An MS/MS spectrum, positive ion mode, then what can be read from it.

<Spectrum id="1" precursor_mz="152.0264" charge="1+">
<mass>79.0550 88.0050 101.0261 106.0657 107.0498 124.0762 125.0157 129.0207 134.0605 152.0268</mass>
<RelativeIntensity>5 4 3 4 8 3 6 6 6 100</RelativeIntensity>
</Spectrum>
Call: Mass differences fit HCN to 125.0157. It comes off at 138 s.

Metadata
Source: Mus musculus
Instrument: Q Exactive Plus
Run details: latitude and longitude as deposited: 35.19 N, 97.44 W; health: influenza; material: lung tissue; treatment: influenza A virus infection; method: C8 reverse phase, positive polarity, ddMS2, Q Exactive Plus; extract: methanol-water then dichloromethane-methanol
Study: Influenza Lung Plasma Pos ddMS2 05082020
